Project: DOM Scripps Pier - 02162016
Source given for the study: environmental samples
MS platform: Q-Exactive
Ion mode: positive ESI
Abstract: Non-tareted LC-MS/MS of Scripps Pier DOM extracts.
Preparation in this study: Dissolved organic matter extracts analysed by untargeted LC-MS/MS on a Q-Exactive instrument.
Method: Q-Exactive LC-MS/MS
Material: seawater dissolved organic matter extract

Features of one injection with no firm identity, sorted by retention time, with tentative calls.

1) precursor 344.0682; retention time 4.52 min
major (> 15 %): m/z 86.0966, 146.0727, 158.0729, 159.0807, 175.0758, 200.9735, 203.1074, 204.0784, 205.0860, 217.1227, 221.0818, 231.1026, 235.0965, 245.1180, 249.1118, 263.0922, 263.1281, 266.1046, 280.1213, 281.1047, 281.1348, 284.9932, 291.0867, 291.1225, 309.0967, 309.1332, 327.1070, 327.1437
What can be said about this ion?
Likely calcium adduct ion: CaC9H22NO8S+. Estimated probability 0.66.

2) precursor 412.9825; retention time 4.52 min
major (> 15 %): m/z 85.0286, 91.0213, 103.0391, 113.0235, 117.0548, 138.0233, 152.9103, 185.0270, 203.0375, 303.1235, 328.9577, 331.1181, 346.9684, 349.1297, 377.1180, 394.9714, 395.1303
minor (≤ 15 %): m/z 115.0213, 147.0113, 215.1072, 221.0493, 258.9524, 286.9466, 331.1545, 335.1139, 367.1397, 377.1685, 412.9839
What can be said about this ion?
Precursor loses H2O to 394.9714. Small ions: 117.0548 C5H9O3+, 113.0235 C5H5O3+, 103.0391 C4H7O3+, 85.0286 C4H5O2+.

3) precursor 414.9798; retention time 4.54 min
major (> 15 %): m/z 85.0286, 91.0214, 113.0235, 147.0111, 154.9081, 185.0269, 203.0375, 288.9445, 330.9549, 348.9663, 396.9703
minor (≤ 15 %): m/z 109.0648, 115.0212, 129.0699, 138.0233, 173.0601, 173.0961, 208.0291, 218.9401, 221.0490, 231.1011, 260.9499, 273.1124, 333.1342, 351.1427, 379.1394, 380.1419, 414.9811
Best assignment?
Precursor loses H2O to 396.9703. Small ions: 129.0699 C10H9+, 113.0235 C5H5O3+, 109.0648 C7H9O+, 85.0286 C4H5O2+.

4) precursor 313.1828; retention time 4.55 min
major (> 15 %): m/z 97.0108 [C5H5S+], 111.0264 [C6H7S+], 119.0856 [C9H11+ (loss of C8H18O3S)], 131.0857 [C10H11+ (loss of C7H18O3S)], 141.0370 [C7H9OS+ (loss of C10H20O2)], 145.1012 [C11H13+ (loss of C6H16O3S)], 157.0321 [C7H9O2S+ (loss of C10H20O)], 159.0475 [C7H11O2S+ (loss of C10H18O)], 189.0911, 203.1066, 217.0863, 235.0960, 249.1120, 267.1237, 277.1078, 295.1187, 295.1736 [C17H27O2S+ (loss of H2O)], 313.1841 [C17H29O3S+ (precursor)]
minor (≤ 15 %): m/z 81.0702 [C6H9+], 93.0700 [C7H9+], 105.0701 [C8H9+], 107.0857 [C8H11+], 113.0420 [C6H9S+], 121.1012 [C9H13+ (loss of C8H16O3S)], 161.0963 [C11H13O+ (loss of C6H16O2S)], 175.0755, 207.1013 [C12H15O3+ (loss of C5H14S)], 231.1020
Best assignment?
Tentative composition C17H29O3S+. This scan alone may not settle the call. Estimated probability 0.80.

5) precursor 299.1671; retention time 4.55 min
major (> 15 %): m/z 173.1327 [C13H17+ (loss of C3H10O3S)], 299.1676 [C16H27O3S+ (precursor)]
minor (≤ 15 %): m/z 81.0702 [C6H9+], 83.0857 [C6H11+], 93.0700 [C7H9+], 95.0857 [C7H11+], 105.0701 [C8H9+ (loss of C8H18O3S)], 107.0857 [C8H11+ (loss of C8H16O3S)], 109.1014 [C8H13+ (loss of C8H14O3S)], 119.0163 [C4H7O2S+ (loss of C12H20O)], 119.0856 [C9H11+ (loss of C7H16O3S)], 121.0650 [C8H9O+ (loss of C8H18O2S)], 121.1013 [C9H13+ (loss of C7H14O3S)], 123.1169 [C9H15+ (loss of C7H12O3S)], 131.0162 [C5H7O2S+ (loss of C11H20O)], 131.0857 [C10H11+ (loss of C6H16O3S)], 135.0807 [C9H11O+ (loss of C7H16O2S)], 135.1169 [C10H15+ (loss of C6H12O3S)], 143.0164 [C6H7O2S+ (loss of C10H20O)], 145.1014 [C11H13+ (loss of C5H14O3S)], 149.1325 [C11H17+ (loss of C5H10O3S)], 151.0757 [C9H11O2+ (loss of C7H16OS)], 163.0756 [C10H11O2+ (loss of C6H16OS)], 163.1485 [C12H19+ (loss of C4H8O3S)], 177.0912 [C11H13O2+ (loss of C5H14OS)], 187.1480 [C14H19+ (loss of C2H8O3S)], 233.1539 [C15H21O2+ (loss of CH6OS)], 235.0962
What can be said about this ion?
Tentative composition C16H27O3S+. Estimated probability 0.75.

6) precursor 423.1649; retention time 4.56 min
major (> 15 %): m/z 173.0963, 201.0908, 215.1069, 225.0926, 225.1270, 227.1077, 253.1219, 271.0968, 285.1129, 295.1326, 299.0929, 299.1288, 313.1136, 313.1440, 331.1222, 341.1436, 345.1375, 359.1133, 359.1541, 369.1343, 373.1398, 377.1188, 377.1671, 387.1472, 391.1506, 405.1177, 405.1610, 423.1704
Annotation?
Precursor loses 3 H2O to 369.1343.

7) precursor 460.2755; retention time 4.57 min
major (> 15 %): m/z 89.0599 [C4H9O2+], 117.0548 [C5H9O3+], 133.0861 [C6H13O3+]
minor (≤ 15 %): m/z 87.0442 [C4H7O2+], 103.0392 [C4H7O3+], 103.0755 [C5H11O2+], 131.0704, 147.1019, 161.0812 [C7H13O4+], 177.1123 [C8H17O4+], 425.1403, 443.2491 [C19H39O11+ (loss of NH3)], 447.3467
What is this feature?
[M+NH4]+ of C19H38O11, probably COC(=O)COCCOCCOCCOCCOCCOCCOCCOCCO. Likely class: Carboxylic acids and derivatives. Estimated probability 0.73.
Ranked candidates for C19H38O11 [M+NH4]+: COC(=O)COCCOCCOCCOCCOCCOCCOCCOCCO (73%); O=C(O)CCOCCOCCOCCOCCOCCOCCOCCOCCO (5%); none of these (22%)

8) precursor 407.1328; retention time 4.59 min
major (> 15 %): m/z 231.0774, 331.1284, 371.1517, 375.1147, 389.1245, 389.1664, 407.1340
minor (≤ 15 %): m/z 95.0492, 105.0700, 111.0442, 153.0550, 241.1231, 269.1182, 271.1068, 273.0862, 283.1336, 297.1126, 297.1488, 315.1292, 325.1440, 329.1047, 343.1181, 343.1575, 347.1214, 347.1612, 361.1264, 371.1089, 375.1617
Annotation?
Tentative composition C20H23O9+. This scan alone may not settle the call.

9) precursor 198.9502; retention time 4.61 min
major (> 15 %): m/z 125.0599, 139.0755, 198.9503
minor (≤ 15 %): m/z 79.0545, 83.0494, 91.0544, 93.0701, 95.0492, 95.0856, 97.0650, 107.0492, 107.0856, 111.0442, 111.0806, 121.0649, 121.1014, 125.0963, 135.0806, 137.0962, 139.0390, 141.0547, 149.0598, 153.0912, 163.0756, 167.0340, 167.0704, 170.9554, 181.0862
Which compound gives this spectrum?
Composition C6H4BrN2O+; not identified further. Another ion of the same compound would help confirm this.

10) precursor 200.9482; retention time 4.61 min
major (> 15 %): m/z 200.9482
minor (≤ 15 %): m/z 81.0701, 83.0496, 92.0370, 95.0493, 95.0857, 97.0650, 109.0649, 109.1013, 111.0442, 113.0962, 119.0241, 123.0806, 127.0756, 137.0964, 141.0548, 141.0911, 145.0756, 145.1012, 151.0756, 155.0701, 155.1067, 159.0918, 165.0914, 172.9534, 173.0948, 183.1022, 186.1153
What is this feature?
Precursor loses CO to 172.9534.

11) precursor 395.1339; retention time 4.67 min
major (> 15 %): m/z 215.1063 [C14H15O2+ (loss of C5H8O7)], 225.1273 [C16H17O+ (loss of C3H6O8)], 227.1073 [C15H15O2+ (loss of C4H8O7)], 229.1227 [C15H17O2+ (loss of C4H6O7)], 239.1075 [C16H15O2+ (loss of C3H8O7)], 243.1018 [C15H15O3+ (loss of C4H8O6)], 253.1224 [C17H17O2+ (loss of C2H6O7)], 257.1157, 271.0990, 271.1331 [C17H19O3+ (loss of C2H4O6)], 285.1130 [C17H17O4+ (loss of C2H6O5)], 285.1483, 299.1277 [C18H19O4+ (loss of CH4O5)], 303.1241 [C17H19O5+ (loss of C2H4O4)], 313.1095, 313.1436, 317.1371, 331.1183 [C18H19O6+ (loss of CH2O2 + H2O)], 331.1548, 345.1437, 349.1292 [C18H21O7+ (loss of CH2O2)], 359.1131 [C19H19O7+ (loss of 2 H2O)], 359.1498, 360.1503, 363.1557, 377.1248 [C19H21O8+ (loss of H2O)], 377.1634, 395.1346 [C19H23O9+ (precursor)]
Best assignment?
Tentative composition C19H23O9+. Estimated probability 0.57.

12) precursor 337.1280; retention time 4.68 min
major (> 15 %): m/z 157.1015 [C12H13+ (loss of C5H8O7)], 171.1171 [C13H15+ (loss of C4H6O7)], 173.0968 [C12H13O+ (loss of C5H8O6)], 187.1122 [C13H15O+ (loss of C4H6O6)], 189.0906 [C12H13O2+ (loss of C5H8O5)], 199.1113 [C14H15O+ (loss of C3H6O6)], 203.1067 [C13H15O2+ (loss of C4H6O5)], 213.0908 [C14H13O2+ (loss of C3H8O5)], 217.1216 [C14H17O2+ (loss of C3H4O5)], 227.1069 [C15H15O2+ (loss of C2H6O5)], 229.1221 [C15H17O2+ (loss of C2H4O5)], 231.1011 [C14H15O3+ (loss of C3H6O4)], 231.1374 [C15H19O2+ (loss of C2H2O5)], 245.1154, 255.1019 [C16H15O3+ (loss of CH6O4)], 259.0937, 273.1163, 273.1494, 277.1099, 291.1235 [C16H19O5+ (loss of CH2O2)], 301.1080 [C17H17O5+ (loss of 2 H2O)], 301.1436, 305.1108, 305.1488, 319.1200, 319.1574, 319.2092, 337.1307 [C17H21O7+ (precursor)]
Which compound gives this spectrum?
Composition C17H21O7+; not identified further. Estimated probability 0.98.

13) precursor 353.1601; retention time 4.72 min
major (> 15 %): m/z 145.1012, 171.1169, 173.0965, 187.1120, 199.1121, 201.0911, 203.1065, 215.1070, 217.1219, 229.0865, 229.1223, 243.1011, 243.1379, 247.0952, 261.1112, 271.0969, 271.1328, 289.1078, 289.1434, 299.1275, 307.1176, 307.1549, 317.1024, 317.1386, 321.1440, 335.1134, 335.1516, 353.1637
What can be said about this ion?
Precursor loses 2 H2O to 317.1386, C2H6O to 307.1176, CH2O2 + H2O to 289.1434, C6H12O6 to 173.0965. Small ions: 171.1169 C13H15+, 145.1012 C11H13+.

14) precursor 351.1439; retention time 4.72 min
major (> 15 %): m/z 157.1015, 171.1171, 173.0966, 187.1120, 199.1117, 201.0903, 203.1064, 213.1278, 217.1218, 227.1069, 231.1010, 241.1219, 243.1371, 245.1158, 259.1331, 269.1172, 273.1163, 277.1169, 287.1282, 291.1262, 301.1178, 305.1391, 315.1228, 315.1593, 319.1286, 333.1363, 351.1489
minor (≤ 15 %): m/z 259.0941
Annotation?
Precursor loses 2 H2O to 315.1228, CH2O2 to 305.1391, CH2O2 + H2O to 287.1282. Small ions: 171.1171 C13H15+, 157.1015 C12H13+.

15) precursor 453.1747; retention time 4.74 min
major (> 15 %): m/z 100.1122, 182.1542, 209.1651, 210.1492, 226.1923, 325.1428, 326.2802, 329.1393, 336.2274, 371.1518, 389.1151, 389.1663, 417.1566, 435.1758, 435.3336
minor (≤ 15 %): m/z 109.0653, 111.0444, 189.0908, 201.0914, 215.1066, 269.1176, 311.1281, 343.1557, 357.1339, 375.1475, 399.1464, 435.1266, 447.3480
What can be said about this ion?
Tentative composition C22H29O10+. This scan alone may not settle the call. Some main peaks are unassigned, so the spectrum may be mixed.

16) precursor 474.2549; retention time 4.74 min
major (> 15 %): m/z 103.0391 [C4H7O3+], 117.0548 [C5H9O3+]
minor (≤ 15 %): m/z 87.0443 [C4H7O2+], 89.0599 [C4H9O2+], 103.0754 [C5H11O2+], 131.0706, 133.0859, 147.0654 [C6H11O4+], 147.1015, 161.0811 [C7H13O4+], 235.1174, 447.3462, 457.2283, 474.2551 [C19H40NO12+ (precursor)]
What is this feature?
[M+NH4]+ of C19H36O12, probably COC(=O)COCCOCCOCCOCCOCCOCCOCCOCC(=O)O. Likely class: Carboxylic acids and derivatives. Estimated probability 0.72.
Ranked candidates for C19H36O12 [M+NH4]+: COC(=O)COCCOCCOCCOCCOCCOCCOCCOCC(=O)O (72%); none of these (28%)

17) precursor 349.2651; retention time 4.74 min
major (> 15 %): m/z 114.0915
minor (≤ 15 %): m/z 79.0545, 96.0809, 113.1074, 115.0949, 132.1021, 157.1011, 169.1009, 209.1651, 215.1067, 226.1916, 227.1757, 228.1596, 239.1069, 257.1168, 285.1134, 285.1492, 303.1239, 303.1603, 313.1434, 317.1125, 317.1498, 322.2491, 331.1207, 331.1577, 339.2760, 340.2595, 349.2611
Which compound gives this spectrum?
Small ions: 114.0915 C6H12NO+, 96.0809 C6H10N+.

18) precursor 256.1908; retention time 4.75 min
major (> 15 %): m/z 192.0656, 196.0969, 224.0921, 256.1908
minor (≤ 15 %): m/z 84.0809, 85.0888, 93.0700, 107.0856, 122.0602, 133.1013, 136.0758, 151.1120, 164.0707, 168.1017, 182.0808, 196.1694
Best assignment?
Small ions: 93.0700 C7H9+.

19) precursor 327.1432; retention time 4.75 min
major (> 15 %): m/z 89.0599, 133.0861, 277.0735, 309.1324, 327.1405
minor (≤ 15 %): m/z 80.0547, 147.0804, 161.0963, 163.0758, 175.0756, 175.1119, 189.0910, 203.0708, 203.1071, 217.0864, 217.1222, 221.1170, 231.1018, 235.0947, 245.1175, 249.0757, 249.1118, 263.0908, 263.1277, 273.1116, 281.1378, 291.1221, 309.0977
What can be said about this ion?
Precursor loses H2O to 309.1324, 2 H2O to 291.1221, CH2O2 to 281.1378, CH2O2 + H2O to 263.1277. Small ions: 133.0861 C6H13O3+, 89.0599 C4H9O2+.
